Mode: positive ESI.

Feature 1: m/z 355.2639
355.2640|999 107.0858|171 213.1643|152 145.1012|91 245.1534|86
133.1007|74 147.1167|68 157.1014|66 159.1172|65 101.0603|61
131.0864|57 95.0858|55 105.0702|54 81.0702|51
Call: Ion C24H35O2+, likely [M+H-2H2O]+ of C24H38O4; structure open. It comes off at 305 s.
Annotated peaks: 81.0702 = C6H9+; 95.0858 = C7H11+; 101.0603 = C5H9O2+; 105.0702 = C8H9+; 107.0858 = C8H11+; 131.0864 = C10H11+; 133.1007 = C10H13+; 145.1012 = C11H13+; 147.1167 = C11H15+; 157.1014 = C12H13+; 159.1172 = C12H15+; 213.1643 = C16H21+; 245.1534 = C16H21O2+; 355.2640 = C24H35O2+ precursor
Chance of each structure for C24H38O4 [M+H-2H2O]+: Apocholic acid, CC(CCC(=O)O)C1CCC2=C3CCC4CC(O)CCC4(C)C3CC(O)C21C 30%; CC(CCC(=O)O)C1CCC2C3C(O)CC4CCC=CC4(C)C3CC(O)C12C 18%; something else 52%

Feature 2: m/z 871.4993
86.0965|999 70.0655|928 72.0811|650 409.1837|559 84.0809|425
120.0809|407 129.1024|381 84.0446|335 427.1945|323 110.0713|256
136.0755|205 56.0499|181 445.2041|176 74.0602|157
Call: Small ions: 136.0755 C8H10NO+, 129.1024 C6H13N2O+, 120.0809 C8H10N+, 110.0713 C5H8N3+, 86.0965 C5H12N+, 84.0809 C5H10N+, 84.0446 C4H6NO+, 74.0602 C3H8NO+, 72.0811 C4H10N+, 70.0655 C4H8N+, 56.0499 C3H6N+. Often a marker: 136.0755 (tyrosine immonium), 120.0809 (phenylalanine immonium), 110.0713 (histidine immonium); isomers are possible. It comes off at 296 s.

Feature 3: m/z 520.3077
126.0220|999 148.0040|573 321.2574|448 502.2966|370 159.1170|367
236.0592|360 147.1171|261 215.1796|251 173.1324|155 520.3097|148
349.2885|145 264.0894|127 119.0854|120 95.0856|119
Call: Precursor loses H2O to 502.2966. Small ions: 173.1324 C13H17+, 159.1170 C12H15+, 147.1171 C11H15+, 119.0854 C9H11+, 95.0856 C7H11+. It comes off at 299 s.

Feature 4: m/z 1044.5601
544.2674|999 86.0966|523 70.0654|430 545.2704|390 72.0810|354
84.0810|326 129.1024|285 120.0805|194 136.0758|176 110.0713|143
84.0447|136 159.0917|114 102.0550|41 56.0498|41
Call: Small ions: 159.0917 C10H11N2+, 136.0758 C8H10NO+, 129.1024 C6H13N2O+, 120.0805 C8H10N+, 110.0713 C5H8N3+, 86.0966 C5H12N+, 84.0810 C5H10N+, 84.0447 C4H6NO+, 72.0810 C4H10N+, 70.0654 C4H8N+. Often a marker: 136.0758 (tyrosine immonium), 120.0805 (phenylalanine immonium), 86.0966 (leucine or isoleucine immonium); isomers are possible. It comes off at 283 s.

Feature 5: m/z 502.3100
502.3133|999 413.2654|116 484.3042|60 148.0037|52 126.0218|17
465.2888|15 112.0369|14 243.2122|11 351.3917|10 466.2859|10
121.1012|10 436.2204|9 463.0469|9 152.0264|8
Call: Small ions: 121.1012 C9H13+. It comes off at 277 s.

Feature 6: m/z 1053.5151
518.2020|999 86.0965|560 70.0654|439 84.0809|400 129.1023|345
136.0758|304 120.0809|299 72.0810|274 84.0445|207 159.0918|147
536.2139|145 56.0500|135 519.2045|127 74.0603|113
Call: Small ions: 159.0918 C10H11N2+, 136.0758 C8H10NO+, 129.1023 C6H13N2O+, 120.0809 C8H10N+, 86.0965 C5H12N+, 84.0809 C5H10N+, 84.0445 C4H6NO+, 74.0603 C3H8NO+, 72.0810 C4H10N+, 70.0654 C4H8N+, 56.0500 C3H6N+. Often a marker: 136.0758 (tyrosine immonium), 120.0809 (phenylalanine immonium), 86.0965 (leucine or isoleucine immonium); isomers are possible. It comes off at 283 s.

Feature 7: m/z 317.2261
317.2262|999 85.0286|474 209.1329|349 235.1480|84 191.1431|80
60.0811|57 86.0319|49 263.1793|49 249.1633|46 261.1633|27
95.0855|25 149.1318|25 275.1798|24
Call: Best ion formula, uncertain: C24H29+. Possibly formed in the source. It comes off at 277 s.

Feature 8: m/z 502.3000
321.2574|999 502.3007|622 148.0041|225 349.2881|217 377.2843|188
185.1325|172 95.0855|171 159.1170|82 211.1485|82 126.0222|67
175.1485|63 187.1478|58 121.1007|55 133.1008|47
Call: Small ions: 159.1170 C12H15+, 121.1007 C9H13+, 95.0855 C7H11+. It comes off at 300 s.

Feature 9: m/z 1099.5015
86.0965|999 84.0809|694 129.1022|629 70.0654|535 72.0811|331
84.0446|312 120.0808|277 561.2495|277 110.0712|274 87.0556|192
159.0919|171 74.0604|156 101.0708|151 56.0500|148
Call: Small ions: 159.0919 C10H11N2+, 129.1022 C6H13N2O+, 120.0808 C8H10N+, 110.0712 C5H8N3+, 101.0708 C4H9N2O+, 87.0556 C3H7N2O+, 86.0965 C5H12N+, 84.0809 C5H10N+, 84.0446 C4H6NO+, 74.0604 C3H8NO+, 72.0811 C4H10N+, 70.0654 C4H8N+, 56.0500 C3H6N+. Often a marker: 159.0919 (tryptophan immonium), 120.0808 (phenylalanine immonium), 110.0712 (histidine immonium); isomers are possible. It comes off at 274 s.

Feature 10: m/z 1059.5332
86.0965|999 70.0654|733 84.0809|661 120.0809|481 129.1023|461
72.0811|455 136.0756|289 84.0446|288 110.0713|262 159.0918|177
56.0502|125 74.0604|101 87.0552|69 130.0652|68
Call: Best ion formula, uncertain: C52H89KN2NaO12S2+. Another ion of the same compound would help confirm this. It comes off at 287 s.
Annotated peaks: 56.0502 = C3H6N+; 70.0654 = C4H8N+; 72.0811 = C4H10N+; 74.0604 = C3H8NO+; 84.0446 = C4H6NO+; 84.0809 = C5H10N+; 86.0965 = C5H12N+; 87.0552 = C3H7N2O+; 120.0809 = C8H10N+; 129.1023 = C6H13N2O+; 130.0652 = C9H8N+; 136.0756 = C8H10NO+; 159.0918 = C10H11N2+

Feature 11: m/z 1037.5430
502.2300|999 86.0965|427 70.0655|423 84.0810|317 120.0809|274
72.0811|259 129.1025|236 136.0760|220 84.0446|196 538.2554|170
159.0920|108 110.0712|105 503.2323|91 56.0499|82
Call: Small ions: 159.0920 C10H11N2+, 136.0760 C8H10NO+, 129.1025 C6H13N2O+, 120.0809 C8H10N+, 110.0712 C5H8N3+, 86.0965 C5H12N+, 84.0810 C5H10N+, 84.0446 C4H6NO+, 72.0811 C4H10N+, 70.0655 C4H8N+, 56.0499 C3H6N+. Often a marker: 136.0760 (tyrosine immonium), 120.0809 (phenylalanine immonium), 86.0965 (leucine or isoleucine immonium); isomers are possible. It comes off at 284 s.

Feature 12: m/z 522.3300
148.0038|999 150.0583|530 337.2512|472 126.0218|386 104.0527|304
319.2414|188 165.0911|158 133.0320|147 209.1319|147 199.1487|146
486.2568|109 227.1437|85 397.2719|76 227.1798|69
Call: Unassigned. It comes off at 298 s.

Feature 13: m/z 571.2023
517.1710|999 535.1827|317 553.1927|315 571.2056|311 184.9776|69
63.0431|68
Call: Best ion formula, uncertain: C26H35O14+. It comes off at 272 s.
Annotated peaks: 517.1710 = C26H29O11+; 535.1827 = C26H31O12+; 553.1927 = C26H33O13+; 571.2056 = C26H35O14+ precursor

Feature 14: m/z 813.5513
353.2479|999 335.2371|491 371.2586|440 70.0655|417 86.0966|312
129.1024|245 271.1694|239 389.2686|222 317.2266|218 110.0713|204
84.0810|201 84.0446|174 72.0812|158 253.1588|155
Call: Small ions: 129.1024 C6H13N2O+, 110.0713 C5H8N3+, 86.0966 C5H12N+, 84.0810 C5H10N+, 84.0446 C4H6NO+, 72.0812 C4H10N+, 70.0655 C4H8N+. Often a marker: 110.0713 (histidine immonium), 86.0966 (leucine or isoleucine immonium), 84.0810 (lysine or pipecolate immonium); isomers are possible. It comes off at 276 s.

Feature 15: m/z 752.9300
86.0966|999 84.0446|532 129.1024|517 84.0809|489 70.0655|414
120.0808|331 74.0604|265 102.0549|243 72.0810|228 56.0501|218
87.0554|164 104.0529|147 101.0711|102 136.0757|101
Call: Small ions: 136.0757 C8H10NO+, 129.1024 C6H13N2O+, 120.0808 C8H10N+, 102.0549 C4H8NO2+, 101.0711 C4H9N2O+, 87.0554 C3H7N2O+, 86.0966 C5H12N+, 84.0809 C5H10N+, 84.0446 C4H6NO+, 74.0604 C3H8NO+, 72.0810 C4H10N+, 70.0655 C4H8N+, 56.0501 C3H6N+. Often a marker: 120.0808 (phenylalanine immonium), 86.0966 (leucine or isoleucine immonium), 84.0809 (lysine or pipecolate immonium); isomers are possible. It comes off at 304 s.

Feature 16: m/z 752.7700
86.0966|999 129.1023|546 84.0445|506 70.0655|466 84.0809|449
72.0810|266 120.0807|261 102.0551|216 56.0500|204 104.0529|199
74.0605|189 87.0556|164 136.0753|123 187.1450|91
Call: Small ions: 129.1023 C6H13N2O+, 120.0807 C8H10N+, 102.0551 C4H8NO2+, 87.0556 C3H7N2O+, 86.0966 C5H12N+, 84.0809 C5H10N+, 84.0445 C4H6NO+, 74.0605 C3H8NO+, 72.0810 C4H10N+, 70.0655 C4H8N+, 56.0500 C3H6N+. Often a marker: 120.0807 (phenylalanine immonium), 86.0966 (leucine or isoleucine immonium), 84.0809 (lysine or pipecolate immonium); isomers are possible. It comes off at 305 s.

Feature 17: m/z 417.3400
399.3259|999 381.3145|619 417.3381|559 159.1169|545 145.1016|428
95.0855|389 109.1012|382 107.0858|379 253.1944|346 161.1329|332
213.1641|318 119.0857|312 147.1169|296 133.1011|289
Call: Small ions: 161.1329 C12H17+, 159.1169 C12H15+, 147.1169 C11H15+, 145.1016 C11H13+, 133.1011 C10H13+, 119.0857 C9H11+, 109.1012 C8H13+, 107.0858 C8H11+, 95.0855 C7H11+. It comes off at 282 s.

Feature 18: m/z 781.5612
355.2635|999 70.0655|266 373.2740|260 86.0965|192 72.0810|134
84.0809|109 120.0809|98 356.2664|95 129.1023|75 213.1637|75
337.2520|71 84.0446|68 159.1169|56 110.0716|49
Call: Small ions: 159.1169 C12H15+, 129.1023 C6H13N2O+, 120.0809 C8H10N+, 86.0965 C5H12N+, 84.0809 C5H10N+, 84.0446 C4H6NO+, 72.0810 C4H10N+, 70.0655 C4H8N+. Often a marker: 86.0965 (leucine or isoleucine immonium), 70.0655 (proline immonium); isomers are possible. It comes off at 296 s.

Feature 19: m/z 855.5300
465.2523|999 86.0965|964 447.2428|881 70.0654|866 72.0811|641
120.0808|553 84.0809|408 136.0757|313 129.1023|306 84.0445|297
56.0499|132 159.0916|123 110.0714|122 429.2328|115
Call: Small ions: 159.0916 C10H11N2+, 136.0757 C8H10NO+, 129.1023 C6H13N2O+, 120.0808 C8H10N+, 110.0714 C5H8N3+, 86.0965 C5H12N+, 84.0809 C5H10N+, 84.0445 C4H6NO+, 72.0811 C4H10N+, 70.0654 C4H8N+, 56.0499 C3H6N+. Often a marker: 136.0757 (tyrosine immonium), 120.0808 (phenylalanine immonium), 86.0965 (leucine or isoleucine immonium); isomers are possible. It comes off at 296 s.

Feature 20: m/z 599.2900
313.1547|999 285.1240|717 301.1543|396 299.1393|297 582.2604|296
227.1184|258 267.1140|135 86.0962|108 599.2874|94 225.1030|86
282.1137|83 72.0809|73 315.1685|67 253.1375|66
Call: Tentative formulas, best first: C31H43N4O6S+ 0.41. Small ions: 86.0962 C5H12N+, 72.0809 C4H10N+. It comes off at 291 s.

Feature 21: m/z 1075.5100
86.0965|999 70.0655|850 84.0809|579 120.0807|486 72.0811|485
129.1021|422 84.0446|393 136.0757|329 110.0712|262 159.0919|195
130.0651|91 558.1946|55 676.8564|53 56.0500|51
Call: Small ions: 159.0919 C10H11N2+, 136.0757 C8H10NO+, 130.0651 C9H8N+, 129.1021 C6H13N2O+, 120.0807 C8H10N+, 110.0712 C5H8N3+, 86.0965 C5H12N+, 84.0809 C5H10N+, 84.0446 C4H6NO+, 72.0811 C4H10N+, 70.0655 C4H8N+, 56.0500 C3H6N+. Often a marker: 159.0919 (tryptophan immonium), 136.0757 (tyrosine immonium), 120.0807 (phenylalanine immonium); isomers are possible. It comes off at 284 s.

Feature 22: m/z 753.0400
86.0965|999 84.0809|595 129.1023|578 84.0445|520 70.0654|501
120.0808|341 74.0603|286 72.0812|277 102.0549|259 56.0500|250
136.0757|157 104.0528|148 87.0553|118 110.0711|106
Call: Small ions: 136.0757 C8H10NO+, 129.1023 C6H13N2O+, 120.0808 C8H10N+, 110.0711 C5H8N3+, 102.0549 C4H8NO2+, 87.0553 C3H7N2O+, 86.0965 C5H12N+, 84.0809 C5H10N+, 84.0445 C4H6NO+, 74.0603 C3H8NO+, 72.0812 C4H10N+, 70.0654 C4H8N+, 56.0500 C3H6N+. Often a marker: 136.0757 (tyrosine immonium), 120.0808 (phenylalanine immonium), 86.0965 (leucine or isoleucine immonium); isomers are possible. It comes off at 302 s.

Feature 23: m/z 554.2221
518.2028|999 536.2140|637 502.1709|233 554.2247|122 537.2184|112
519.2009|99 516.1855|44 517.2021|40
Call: Tentative formulas, best first: C26H36NO12+ 0.88. Top candidate: [M+H]+ of C26H35NO12. Assuming C26H36NO12+: fragments: 536.2140 C26H34NO11+, 518.2028 C26H32NO10+, 502.1709 C25H28NO10+. Precursor loses 2 H2O to 518.2028. It comes off at 279 s.

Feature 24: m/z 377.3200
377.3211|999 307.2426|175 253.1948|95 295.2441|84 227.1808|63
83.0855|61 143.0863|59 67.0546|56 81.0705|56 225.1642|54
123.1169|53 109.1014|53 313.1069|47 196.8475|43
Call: Best ion formula, uncertain: C28H41+. It comes off at 303 s.
Annotated peaks: 67.0546 = C5H7+; 81.0705 = C6H9+; 83.0855 = C6H11+; 109.1014 = C8H13+; 123.1169 = C9H15+; 143.0863 = C11H11+; 225.1642 = C17H21+; 253.1948 = C19H25+; 307.2426 = C23H31+; 377.3211 = C28H41+ precursor

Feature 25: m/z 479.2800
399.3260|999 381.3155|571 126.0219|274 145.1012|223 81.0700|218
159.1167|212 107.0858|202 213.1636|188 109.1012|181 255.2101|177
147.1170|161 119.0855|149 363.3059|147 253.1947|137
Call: Ion C27H43O5S+, likely [M+H-2H2O]+ of C27H46O7S; structure open. It comes off at 285 s.
Annotated peaks: 81.0700 = C6H9+; 107.0858 = C8H11+; 109.1012 = C8H13+; 119.0855 = C9H11+; 145.1012 = C11H13+; 147.1170 = C11H15+; 159.1167 = C12H15+; 213.1636 = C16H21+; 253.1947 = C19H25+; 255.2101 = C19H27+; 381.3155 = C27H41O+; 399.3260 = C27H43O2+

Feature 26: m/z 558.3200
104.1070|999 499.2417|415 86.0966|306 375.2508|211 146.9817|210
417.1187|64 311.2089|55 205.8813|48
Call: Best ion formula, uncertain: C33H45NNaO5+. Another ion of the same compound would help confirm this. It comes off at 300 s.
Annotated peaks: 86.0966 = C5H12N+; 104.1070 = C5H14NO+; 375.2508 = C21H36NaO4+

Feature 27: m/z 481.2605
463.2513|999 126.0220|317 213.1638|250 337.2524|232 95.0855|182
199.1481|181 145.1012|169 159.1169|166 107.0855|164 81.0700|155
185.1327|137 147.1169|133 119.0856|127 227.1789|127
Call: Tentative formulas, best first: C25H38N4NaO2S+ 0.19. Precursor loses H2O to 463.2513. Small ions: 159.1169 C12H15+, 147.1169 C11H15+, 145.1012 C11H13+, 119.0856 C9H11+, 107.0855 C8H11+, 95.0855 C7H11+, 81.0700 C6H9+. It comes off at 273 s.

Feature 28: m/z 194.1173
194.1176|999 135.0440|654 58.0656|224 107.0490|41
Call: Tentatively (4-carboxyphenyl)methyl-trimethylazanium, C[N+](C)(C)Cc1ccc(C(=O)O)cc1 (C11H16NO2, [M]+). It comes off at 292 s.
Annotated peaks: 58.0656 = C3H8N+; 107.0490 = C7H7O+; 135.0440 = C8H7O2+; 194.1176 = C11H16NO2+ precursor
Chance of each structure for C11H16NO2 [M]+: (4-carboxyphenyl)methyl-trimethylazanium, C[N+](C)(C)Cc1ccc(C(=O)O)cc1 58%; (3-carboxyphenyl)methyl-trimethylazanium, C[N+](C)(C)Cc1cccc(C(=O)O)c1 6%; something else 36%

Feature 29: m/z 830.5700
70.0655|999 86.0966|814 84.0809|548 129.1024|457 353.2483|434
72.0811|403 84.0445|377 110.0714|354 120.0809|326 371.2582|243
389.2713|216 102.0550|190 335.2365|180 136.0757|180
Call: Small ions: 136.0757 C8H10NO+, 129.1024 C6H13N2O+, 120.0809 C8H10N+, 110.0714 C5H8N3+, 102.0550 C4H8NO2+, 86.0966 C5H12N+, 84.0809 C5H10N+, 84.0445 C4H6NO+, 72.0811 C4H10N+, 70.0655 C4H8N+. Often a marker: 136.0757 (tyrosine immonium), 120.0809 (phenylalanine immonium), 110.0714 (histidine immonium); isomers are possible. It comes off at 276 s.

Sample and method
Species: Mus musculus
Instrument: Q Exactive
Extract: methanol-water (1:1)
Method: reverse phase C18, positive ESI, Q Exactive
Material: gallbladder
Data set: ABX 3D Mouse Plates 1-16
MassIVE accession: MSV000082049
